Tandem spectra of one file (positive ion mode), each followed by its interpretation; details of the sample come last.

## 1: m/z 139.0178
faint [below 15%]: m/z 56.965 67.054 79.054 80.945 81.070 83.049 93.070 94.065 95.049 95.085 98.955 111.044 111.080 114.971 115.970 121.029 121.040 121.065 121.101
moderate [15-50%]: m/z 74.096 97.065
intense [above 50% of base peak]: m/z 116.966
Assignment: Formula: undetermined. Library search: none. Retention 143 s.

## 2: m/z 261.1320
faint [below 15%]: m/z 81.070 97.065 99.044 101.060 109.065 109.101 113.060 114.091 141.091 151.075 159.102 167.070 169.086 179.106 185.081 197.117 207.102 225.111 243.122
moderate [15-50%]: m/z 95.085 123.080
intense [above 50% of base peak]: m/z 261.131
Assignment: Precursor loses H2O to 243.122, 2 H2O to 225.111, CH2O2 + H2O to 197.117, C6H12O6 to 81.070. Low-mass fragments fit 169.086 C9H13O3+, 159.102 C8H15O3+, 123.080 C8H11O+, 97.065 C6H9O+, 95.085 C7H11+. Tentative formulas, best first: C11H18N4NaO2+ (96% of fragment height). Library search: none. Retention 156 s.

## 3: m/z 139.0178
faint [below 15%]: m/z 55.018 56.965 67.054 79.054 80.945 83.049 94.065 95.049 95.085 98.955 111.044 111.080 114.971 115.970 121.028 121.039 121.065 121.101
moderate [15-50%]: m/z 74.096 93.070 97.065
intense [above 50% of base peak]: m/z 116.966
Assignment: Formula: undetermined. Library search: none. Retention 154 s.

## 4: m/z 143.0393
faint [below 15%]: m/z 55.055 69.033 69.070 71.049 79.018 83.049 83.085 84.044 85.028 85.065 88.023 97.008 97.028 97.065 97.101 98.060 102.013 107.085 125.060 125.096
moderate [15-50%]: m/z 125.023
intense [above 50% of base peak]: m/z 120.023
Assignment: Low-mass fragments fit 98.060 C5H8NO+, 97.065 C6H9O+, 71.049 C4H7O+, 55.055 C4H7+. Formula: undetermined. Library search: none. Retention 137 s.

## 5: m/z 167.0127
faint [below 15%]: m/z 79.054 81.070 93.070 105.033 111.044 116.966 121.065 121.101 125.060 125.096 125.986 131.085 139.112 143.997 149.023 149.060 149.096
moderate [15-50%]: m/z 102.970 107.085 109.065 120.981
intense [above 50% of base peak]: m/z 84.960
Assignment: Reads as calcium adduct ion (CaC5H7N2O2+). Retention 144 s.

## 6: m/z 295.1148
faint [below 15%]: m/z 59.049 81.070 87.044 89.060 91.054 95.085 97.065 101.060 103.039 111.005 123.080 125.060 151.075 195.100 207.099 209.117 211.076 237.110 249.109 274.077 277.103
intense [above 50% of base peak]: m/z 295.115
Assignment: Precursor loses CH2O2 to 249.109. Tentative composition C13H20NaO6+. Retention 140 s.

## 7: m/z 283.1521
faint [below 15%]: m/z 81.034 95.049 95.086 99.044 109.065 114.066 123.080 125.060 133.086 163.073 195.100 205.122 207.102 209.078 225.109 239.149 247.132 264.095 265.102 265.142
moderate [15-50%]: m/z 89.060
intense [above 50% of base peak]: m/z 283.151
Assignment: Precursor loses H2O to 265.142, 2 H2O to 247.132. Low-mass fragments fit 133.086 C6H13O3+, 123.080 C8H11O+, 114.066 C4H8N3O+, 99.044 C5H7O2+, 89.060 C4H9O2+. Possible markers: 133.086 (polyethylene glycol unit), 89.060 (polyethylene glycol unit). Formula: undetermined. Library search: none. Retention 137 s.

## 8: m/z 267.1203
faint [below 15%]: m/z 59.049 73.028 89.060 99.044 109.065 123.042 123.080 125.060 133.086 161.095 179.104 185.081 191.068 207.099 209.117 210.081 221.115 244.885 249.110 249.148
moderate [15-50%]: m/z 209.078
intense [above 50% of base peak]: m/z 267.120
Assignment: Precursor loses H2O to 249.110. C12H20NaO5+; most likely C12H20O5 as [M+Na]+. No structure assigned. Retention 136 s.

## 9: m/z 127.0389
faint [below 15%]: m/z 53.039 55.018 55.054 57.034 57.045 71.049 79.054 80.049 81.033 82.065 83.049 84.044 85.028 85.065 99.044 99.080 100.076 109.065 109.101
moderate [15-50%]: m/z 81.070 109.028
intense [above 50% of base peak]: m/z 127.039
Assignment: Precursor loses H2O to 109.028, C2H2O to 85.028, CO2 to 83.049, CH2O2 to 81.033. Composition C6H7O3+; not identified further. Retention 137 s.

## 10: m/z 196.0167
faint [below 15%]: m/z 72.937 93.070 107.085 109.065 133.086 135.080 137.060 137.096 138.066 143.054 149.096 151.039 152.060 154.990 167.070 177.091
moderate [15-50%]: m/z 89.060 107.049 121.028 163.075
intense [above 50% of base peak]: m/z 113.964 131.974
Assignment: Reads as iron adduct ion (FeC6H10N3O+). Retention 144 s.

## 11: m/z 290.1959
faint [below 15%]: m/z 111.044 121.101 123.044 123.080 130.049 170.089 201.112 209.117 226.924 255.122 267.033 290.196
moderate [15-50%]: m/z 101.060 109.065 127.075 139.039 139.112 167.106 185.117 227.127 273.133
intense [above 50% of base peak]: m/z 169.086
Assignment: Tentative composition C14H28NO5+. Retention 138 s.

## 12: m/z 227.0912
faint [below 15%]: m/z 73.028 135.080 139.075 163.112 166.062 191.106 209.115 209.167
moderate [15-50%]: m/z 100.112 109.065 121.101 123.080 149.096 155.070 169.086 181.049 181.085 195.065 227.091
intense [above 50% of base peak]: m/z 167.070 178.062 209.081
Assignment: Precursor loses H2O to 209.081, CH4O to 195.065, CH2O2 to 181.085, C2H4O2 to 167.070. C11H15O5+; most likely C11H14O5 as [M+H]+. No structure assigned. Retention 135 s.

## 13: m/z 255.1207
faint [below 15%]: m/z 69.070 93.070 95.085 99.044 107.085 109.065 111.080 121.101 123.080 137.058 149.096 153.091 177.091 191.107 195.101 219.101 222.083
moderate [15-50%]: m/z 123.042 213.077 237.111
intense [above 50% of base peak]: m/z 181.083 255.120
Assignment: Precursor loses H2O to 237.111. Tentative composition C11H20NaO5+. This scan alone may not settle the call. Retention 137 s.

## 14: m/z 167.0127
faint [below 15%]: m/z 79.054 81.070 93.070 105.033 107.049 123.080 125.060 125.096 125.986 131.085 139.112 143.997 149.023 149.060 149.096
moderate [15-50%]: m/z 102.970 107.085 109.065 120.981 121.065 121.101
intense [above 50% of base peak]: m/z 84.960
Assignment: Likely inorganic or metal-containing ion. This scan alone may not settle the call. Retention 154 s.

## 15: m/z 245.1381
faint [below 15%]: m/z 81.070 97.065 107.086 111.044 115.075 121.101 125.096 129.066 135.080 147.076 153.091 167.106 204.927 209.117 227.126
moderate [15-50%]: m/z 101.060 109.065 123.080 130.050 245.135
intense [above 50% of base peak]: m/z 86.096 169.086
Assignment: Low-mass fragments fit 123.080 C8H11O+, 109.065 C7H9O+, 101.060 C5H9O2+, 86.096 C5H12N+, 81.070 C6H9+. Possible markers: 86.096 (leucine or isoleucine immonium). Formula: undetermined. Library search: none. Retention 149 s.

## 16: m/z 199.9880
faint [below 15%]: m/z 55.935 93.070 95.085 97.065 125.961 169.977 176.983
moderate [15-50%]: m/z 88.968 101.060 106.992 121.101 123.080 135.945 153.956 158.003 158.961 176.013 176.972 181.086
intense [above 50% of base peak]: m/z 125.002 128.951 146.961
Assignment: Reads as iron adduct ion (FeC5H8N2O3+). Retention 147 s.

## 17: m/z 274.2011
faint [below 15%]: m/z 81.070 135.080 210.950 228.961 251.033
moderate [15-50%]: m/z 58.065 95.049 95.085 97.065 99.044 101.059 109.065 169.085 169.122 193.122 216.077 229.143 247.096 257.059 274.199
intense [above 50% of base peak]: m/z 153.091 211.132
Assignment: Precursor loses C2H7N to 229.143. Tentative composition C14H28NO4+. Retention 137 s.

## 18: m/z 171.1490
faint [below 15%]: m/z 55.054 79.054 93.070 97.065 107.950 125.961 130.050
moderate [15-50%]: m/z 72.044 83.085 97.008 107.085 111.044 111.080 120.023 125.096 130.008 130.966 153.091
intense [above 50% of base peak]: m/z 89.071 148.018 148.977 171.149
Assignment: Tentative composition C9H19N2O+. This scan alone may not settle the call. Much of the strong signal is not assigned to this ion. Retention 141 s.

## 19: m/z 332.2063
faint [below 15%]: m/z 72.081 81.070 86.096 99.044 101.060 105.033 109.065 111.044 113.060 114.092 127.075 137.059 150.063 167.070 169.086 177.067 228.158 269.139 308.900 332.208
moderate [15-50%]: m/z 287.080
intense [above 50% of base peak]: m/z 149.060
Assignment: Tentative composition C16H30NO6+. This scan alone may not settle the call. Retention 143 s.

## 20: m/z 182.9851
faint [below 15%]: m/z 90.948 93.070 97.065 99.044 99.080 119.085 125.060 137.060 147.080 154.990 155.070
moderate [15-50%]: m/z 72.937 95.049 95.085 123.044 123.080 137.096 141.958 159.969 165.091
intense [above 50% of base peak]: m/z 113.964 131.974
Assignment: Reads as iron adduct ion (FeC5H7N2O2+). This scan alone may not settle the call. Retention 141 s.

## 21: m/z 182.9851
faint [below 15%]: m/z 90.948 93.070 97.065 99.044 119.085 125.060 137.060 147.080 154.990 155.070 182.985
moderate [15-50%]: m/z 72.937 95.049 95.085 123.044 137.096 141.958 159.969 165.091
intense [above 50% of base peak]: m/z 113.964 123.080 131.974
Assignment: Reads as iron adduct ion (FeC5H7N2O2+). This scan alone may not settle the call. Retention 152 s.

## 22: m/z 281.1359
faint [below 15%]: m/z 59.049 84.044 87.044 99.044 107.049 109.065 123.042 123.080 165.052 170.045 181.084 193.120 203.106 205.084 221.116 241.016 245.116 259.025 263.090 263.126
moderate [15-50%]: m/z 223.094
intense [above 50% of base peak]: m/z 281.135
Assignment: Precursor loses H2O to 263.126, C2H4O2 to 221.116. Tentative composition C13H22NaO5+. Retention 151 s.

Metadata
Source given for the study: built environment
Instrument: Q Exactive
Study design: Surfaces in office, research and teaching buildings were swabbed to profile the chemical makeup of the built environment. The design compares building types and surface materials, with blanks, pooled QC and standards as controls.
Run details: material: cloth surface swab; setting: research building; extract: 50% ethanol; method: C18 positive ESI Q Exactive Plus; surface location: floor_by_exit
Dataset: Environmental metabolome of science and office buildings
